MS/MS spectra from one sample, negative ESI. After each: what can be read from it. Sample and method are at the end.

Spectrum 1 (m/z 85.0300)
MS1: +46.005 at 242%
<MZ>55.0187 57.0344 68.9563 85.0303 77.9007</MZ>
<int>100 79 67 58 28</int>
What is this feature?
C4H5O2-; most likely C4H6O2 as [M-H]-. No structure assigned. Retention 614 s. CE 53.
Peak assignments: m/z 55.0187 C3H3O- loss of CH2O; m/z 57.0344 C3H5O- loss of CO; m/z 85.0303 C4H5O2- (precursor)
Ranked candidates for C4H6O2 [M-H]-: Methacrylic acid, C=C(C)C(=O)O: 25%; 3-methyl-2H-oxet-4-ol, CC1=C(O)OC1: 7%; Cyclopropane carboxylic acid, O=C(O)C1CC1: 7%; 1-(oxiran-2-yl)ethenol, C=C(O)C1CO1: 6%; none of these: 55%

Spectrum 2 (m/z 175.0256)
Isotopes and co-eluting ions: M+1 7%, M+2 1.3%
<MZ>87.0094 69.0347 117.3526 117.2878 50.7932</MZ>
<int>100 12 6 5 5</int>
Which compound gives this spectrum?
Best ion formula, uncertain: C6H7O6-. Retention 614 s. CE 53.
Peak assignments: m/z 69.0347 C4H5O-; m/z 87.0094 C3H3O3- loss of C3H4O3

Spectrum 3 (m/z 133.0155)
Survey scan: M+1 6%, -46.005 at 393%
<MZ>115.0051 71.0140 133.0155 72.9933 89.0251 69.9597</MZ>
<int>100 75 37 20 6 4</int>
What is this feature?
Neutral losses: H2O to 115.0051. No formula scored well. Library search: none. Retention 614 s. CE 53.

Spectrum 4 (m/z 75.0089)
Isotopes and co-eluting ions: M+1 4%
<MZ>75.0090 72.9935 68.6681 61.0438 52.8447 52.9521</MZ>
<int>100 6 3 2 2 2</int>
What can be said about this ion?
Best ion formula, uncertain: C2H3O3-. Retention 615 s. CE 53.

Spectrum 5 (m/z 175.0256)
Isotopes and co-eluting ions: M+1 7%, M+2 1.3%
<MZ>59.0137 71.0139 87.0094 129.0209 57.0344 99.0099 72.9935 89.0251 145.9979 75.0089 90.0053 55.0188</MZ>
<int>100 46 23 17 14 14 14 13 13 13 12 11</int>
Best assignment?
Best ion formula, uncertain: C6H7O6-. Retention 615 s. CE 53.
Peak assignments: m/z 55.0188 C3H3O-; m/z 57.0344 C3H5O-; m/z 59.0137 C2H3O2-; m/z 71.0139 C3H3O2-; m/z 72.9935 C2HO3-; m/z 75.0089 C2H3O3-; m/z 87.0094 C3H3O3- loss of C3H4O3; m/z 89.0251 C3H5O3- loss of C3H2O3; m/z 99.0099 C4H3O3- loss of C2H4O3

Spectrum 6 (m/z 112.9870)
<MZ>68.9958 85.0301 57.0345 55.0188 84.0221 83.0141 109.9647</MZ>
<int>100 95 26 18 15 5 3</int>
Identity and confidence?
No formula scored well. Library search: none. The spectrum may be mixed. Retention 617 s. CE 53.

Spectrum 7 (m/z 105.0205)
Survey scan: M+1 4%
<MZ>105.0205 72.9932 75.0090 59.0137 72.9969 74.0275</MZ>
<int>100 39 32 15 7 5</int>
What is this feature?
No formula scored well. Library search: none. Retention 618 s. CE 53.

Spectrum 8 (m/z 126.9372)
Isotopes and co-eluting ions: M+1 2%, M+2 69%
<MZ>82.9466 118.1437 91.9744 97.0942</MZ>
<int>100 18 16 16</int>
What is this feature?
Likely inorganic or metal-containing ion. Retention 620 s. CE 53.

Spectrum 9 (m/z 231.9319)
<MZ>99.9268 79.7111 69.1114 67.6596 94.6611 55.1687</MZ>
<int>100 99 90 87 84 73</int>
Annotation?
Likely inorganic or metal-containing ion. This scan alone may not settle the call. Retention 620 s. CE 53.

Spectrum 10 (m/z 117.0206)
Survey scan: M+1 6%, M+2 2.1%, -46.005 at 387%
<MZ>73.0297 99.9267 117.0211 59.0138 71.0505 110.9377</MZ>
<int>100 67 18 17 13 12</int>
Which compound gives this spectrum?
No formula scored well. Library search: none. Retention 621 s. CE 53.

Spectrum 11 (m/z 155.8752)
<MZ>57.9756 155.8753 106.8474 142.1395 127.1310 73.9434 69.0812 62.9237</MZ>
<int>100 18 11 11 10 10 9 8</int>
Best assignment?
Likely inorganic or metal-containing ion. Retention 621 s. CE 53.

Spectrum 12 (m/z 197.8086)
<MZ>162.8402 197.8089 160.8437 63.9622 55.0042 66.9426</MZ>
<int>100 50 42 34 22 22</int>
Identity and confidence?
Likely inorganic or metal-containing ion. The spectrum may be mixed. Retention 624 s. CE 53.

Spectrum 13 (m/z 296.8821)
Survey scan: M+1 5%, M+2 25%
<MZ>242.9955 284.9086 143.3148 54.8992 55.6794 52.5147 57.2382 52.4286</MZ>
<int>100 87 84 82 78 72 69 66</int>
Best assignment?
Likely inorganic or metal-containing ion. This scan alone may not settle the call. Retention 624 s. CE 53.

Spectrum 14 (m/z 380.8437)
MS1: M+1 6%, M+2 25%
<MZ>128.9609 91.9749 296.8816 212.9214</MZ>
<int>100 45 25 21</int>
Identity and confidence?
Likely inorganic or metal-containing ion. Retention 627 s. CE 53.

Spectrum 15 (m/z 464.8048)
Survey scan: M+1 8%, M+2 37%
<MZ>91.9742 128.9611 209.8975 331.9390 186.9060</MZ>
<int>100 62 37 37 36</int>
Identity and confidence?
Likely inorganic or metal-containing ion. Retention 627 s. CE 53.

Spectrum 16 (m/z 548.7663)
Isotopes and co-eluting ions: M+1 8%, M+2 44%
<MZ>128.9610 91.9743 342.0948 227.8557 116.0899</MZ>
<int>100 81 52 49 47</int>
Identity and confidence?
Likely inorganic or metal-containing ion. Retention 627 s. CE 53.

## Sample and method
Species: Rattus norvegicus
Acquired on: Thermo Q Exactive Orbitrap
This injection: time: 3 weeks treatment; treatment: vehicle (saline); material: serum; health: chronic social isolation (depression model); group: Chronic social isolation; chromatography: HILIC; SeQuant ZIC-HILIC (150 x 2.1mm,5um)
Data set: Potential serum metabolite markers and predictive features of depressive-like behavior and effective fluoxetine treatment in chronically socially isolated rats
